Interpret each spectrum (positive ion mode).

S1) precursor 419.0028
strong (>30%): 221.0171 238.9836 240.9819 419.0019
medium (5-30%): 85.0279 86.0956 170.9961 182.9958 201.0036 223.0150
Fragments with one fitting formula: 86.0956 C5H12N+, 85.0279 C4H5O2+. RT 146 s.

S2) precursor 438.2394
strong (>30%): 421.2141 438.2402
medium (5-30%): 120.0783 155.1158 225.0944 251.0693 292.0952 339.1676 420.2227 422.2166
Unassigned. RT 181 s.

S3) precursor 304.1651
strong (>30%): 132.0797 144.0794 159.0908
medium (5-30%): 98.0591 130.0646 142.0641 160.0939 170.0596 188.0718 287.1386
Likely tryptophylvaline, CC(C)C(NC(=O)C(N)Cc1c[nH]c2ccccc12)C(=O)O or a close isomer (C16H21N3O3, [M+H]+). Likely class: Carboxylic acids and derivatives. RT 146 s.
Structure candidates for C16H21N3O3 [M+H]+, most likely first: tryptophylvaline, CC(C)C(NC(=O)C(N)Cc1c[nH]c2ccccc12)C(=O)O (72%) | not listed (28%)
Annotated peaks: 98.0591: C5H8NO+ | 130.0646: C9H8N+ | 132.0797: C9H10N+ | 142.0641: C10H8N+ | 144.0794: C10H10N+ | 159.0908: C10H11N2+ | 170.0596: C11H8NO+ | 287.1386: C16H19N2O3+ loss of NH3

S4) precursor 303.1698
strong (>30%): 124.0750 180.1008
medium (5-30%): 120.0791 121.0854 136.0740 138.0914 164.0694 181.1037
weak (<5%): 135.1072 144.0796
Best ion formula, uncertain: C17H23N2O3+. RT 194 s.
Annotated peaks: 121.0854: C5H13O3+ | 124.0750: C7H10NO+ | 136.0740: C8H10NO+ | 138.0914: C8H12NO+ | 144.0796: C10H10N+ | 164.0694: C9H10NO2+ | 180.1008: C10H14NO2+

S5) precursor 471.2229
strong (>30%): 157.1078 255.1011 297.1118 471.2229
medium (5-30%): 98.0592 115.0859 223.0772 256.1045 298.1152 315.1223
Fragments with one fitting formula: 115.0859 C5H11N2O+. RT 199 s.

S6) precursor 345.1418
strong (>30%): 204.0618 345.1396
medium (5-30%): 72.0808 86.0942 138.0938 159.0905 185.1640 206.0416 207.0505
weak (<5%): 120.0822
Best ion formula, uncertain: C13H21N4O7+. Possibly formed in the source. RT 187 s.
Annotated peaks: 72.0808: C4H10N+ | 159.0905: C10H11N2+ | 185.1640: C10H21N2O+ | 207.0505: C10H9NO4+• | 345.1396: C13H21N4O7+ precursor

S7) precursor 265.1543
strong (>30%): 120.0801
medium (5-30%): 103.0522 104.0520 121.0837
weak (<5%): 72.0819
Tentatively Phenylalanylvaline, CC(C)C(NC(=O)C(N)Cc1ccccc1)C(=O)O or a related isomer (C14H20N2O3, [M+H]+). Likely class: Carboxylic acids and derivatives. RT 86 s.
Structure candidates for C14H20N2O3 [M+H]+, most likely first: Phenylalanylvaline, CC(C)C(NC(=O)C(N)Cc1ccccc1)C(=O)O (35%) | Valylphenylalanine, CC(C)C(N)C(=O)NC(Cc1ccccc1)C(=O)O (4%) | not listed (61%)
Annotated peaks: 120.0801: C8H10N+

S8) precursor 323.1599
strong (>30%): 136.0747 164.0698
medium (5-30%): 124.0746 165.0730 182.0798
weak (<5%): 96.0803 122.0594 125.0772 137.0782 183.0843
Best ion formula, uncertain: C16H23N2O5+. RT 187 s.
Annotated peaks: 124.0746: C7H10NO+ | 136.0747: C8H10NO+ | 164.0698: C9H10NO2+ | 182.0798: C9H12NO3+

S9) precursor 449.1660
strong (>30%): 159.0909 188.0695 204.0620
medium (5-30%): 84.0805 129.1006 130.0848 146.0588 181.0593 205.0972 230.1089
Best ion formula, uncertain: C20H25N4O8+. RT 140 s.
Structure candidates for C20H24N4O8 [M+H]+, most likely first: NC(CC(=O)O)C(=O)NC(CCC(=O)O)C(=O)NC(Cc1c[nH]c2ccccc12)C(=O)O (20%) | NC(CCC(=O)O)C(=O)NC(CC(=O)O)C(=O)NC(Cc1c[nH]c2ccccc12)C(=O)O (13%) | not listed (67%)
Annotated peaks: 84.0805: C5H10N+ | 129.1006: C6H13N2O+ | 130.0848: C6H12NO2+ | 146.0588: C9H8NO+ | 159.0909: C10H11N2+ | 181.0593: C8H9N2O3+ | 188.0695: C11H10NO2+

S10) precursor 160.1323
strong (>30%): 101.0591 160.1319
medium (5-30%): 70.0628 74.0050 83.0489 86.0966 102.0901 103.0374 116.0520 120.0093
Best ion formula, uncertain: C8H18NO2+. RT 14 s.
Annotated peaks: 83.0489: C5H7O+ loss of C3H11NO | 86.0966: C5H12N+ loss of C3H6O2 | 101.0591: C5H9O2+ loss of C3H9N | 102.0901: C5H12NO+ loss of C3H6O | 160.1319: C8H18NO2+ precursor

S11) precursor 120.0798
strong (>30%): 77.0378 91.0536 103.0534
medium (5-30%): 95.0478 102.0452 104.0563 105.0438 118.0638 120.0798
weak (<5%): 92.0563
Losses from the precursor: NH3 to 103.0534. Fragments with one fitting formula: 118.0638 C8H8N+, 103.0534 C8H7+, 91.0536 C7H7+, 77.0378 C6H5+. RT 27 s.

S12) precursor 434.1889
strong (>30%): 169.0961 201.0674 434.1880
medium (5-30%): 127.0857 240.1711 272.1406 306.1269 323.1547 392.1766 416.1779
C17H32N5O4S2+; most likely C17H31N5O4S2 as [M+H]+. No structure assigned. Likely class: Carboxylic acids and derivatives. RT 24 s.
Annotated peaks: 127.0857: C6H11N2O+ | 169.0961: C8H13N2O2+ | 201.0674: C8H13N2O2S+ | 272.1406: C12H22N3O2S+ | 323.1547: C12H27N4O2S2+ | 392.1766: C15H30N5O3S2+ loss of C2H2O | 416.1779: C17H30N5O3S2+ loss of H2O | 434.1880: C17H32N5O4S2+ precursor

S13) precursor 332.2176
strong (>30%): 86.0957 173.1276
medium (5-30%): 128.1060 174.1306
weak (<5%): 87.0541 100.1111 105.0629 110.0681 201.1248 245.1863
Tentatively Ser-Ile-Leu, CCC(C)C(NC(=O)C(N)CO)C(=O)NC(CC(C)C)C(=O)O or a related isomer (C15H29N3O5, [M+H]+). Likely class: Carboxylic acids and derivatives. RT 171 s.
Structure candidates for C15H29N3O5 [M+H]+, most likely first: Ser-Ile-Ile, CCC(C)C(NC(=O)C(NC(=O)C(N)CO)C(C)CC)C(=O)O (16%) | Ser-Ile-Leu, CCC(C)C(NC(=O)C(N)CO)C(=O)NC(CC(C)C)C(=O)O (10%) | Ser-Leu-Leu, CC(C)CC(NC(=O)C(CC(C)C)NC(=O)C(N)CO)C(=O)O (4%) | Ser-Leu-Ile, CCC(C)C(NC(=O)C(CC(C)C)NC(=O)C(N)CO)C(=O)O (4%) | not listed (66%)
Annotated peaks: 86.0957: C5H12N+ | 128.1060: C7H14NO+ | 173.1276: C8H17N2O2+

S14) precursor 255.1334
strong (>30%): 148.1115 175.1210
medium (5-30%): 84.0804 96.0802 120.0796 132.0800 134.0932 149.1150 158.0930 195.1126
C12H19N2O4+; most likely C12H18N2O4 as [M+H]+. No structure assigned. RT 42 s.
Structure candidates for C12H18N2O4 [M+H]+, most likely first: pyrraline, NC(CCCCn1c(C=O)ccc1CO)C(=O)O (30%) | not listed (70%)
Annotated peaks: 84.0804: C5H10N+ | 96.0802: C6H10N+ | 120.0796: C8H10N+ | 132.0800: C9H10N+ | 148.1115: C10H14N+ | 175.1210: C11H15N2+ loss of CH4O4 | 195.1126: C10H15N2O2+ loss of C2H4O2

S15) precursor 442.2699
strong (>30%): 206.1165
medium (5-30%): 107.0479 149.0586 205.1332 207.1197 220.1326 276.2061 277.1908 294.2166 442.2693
C25H36N3O4+; most likely C25H35N3O4 as [M+H]+. No structure assigned. Likely class: Phenols. RT 184 s.
Structure candidates for C25H35N3O4 [M+H]+, most likely first: NCCCCN(CCCNC(=O)CCc1ccc(O)cc1)C(=O)CCc1ccc(O)cc1 (in silico) (11%) | O=C(CCc1ccc(O)cc1)NCCCCNCCCNC(=O)CCc1ccc(O)cc1 (in silico) (5%) | not listed (84%)
Annotated peaks: 107.0479: C7H7O+ | 149.0586: C9H9O2+ | 205.1332: C12H17N2O+ | 206.1165: C12H16NO2+ | 220.1326: C13H18NO2+ | 276.2061: C16H26N3O+ | 277.1908: C16H25N2O2+ | 294.2166: C16H28N3O2+ | 442.2693: C25H36N3O4+ precursor

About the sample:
Source: Homo sapiens
Acquired on: maXis
Preparation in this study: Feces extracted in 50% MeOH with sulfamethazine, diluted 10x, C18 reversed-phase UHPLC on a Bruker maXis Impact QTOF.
This injection: treatment: no buffer; method: C18 RP-UHPLC, Bruker maXis Impact; material: feces; extract: 50% methanol; clinical group: HIV infection with opioid and methamphetamine addiction
Data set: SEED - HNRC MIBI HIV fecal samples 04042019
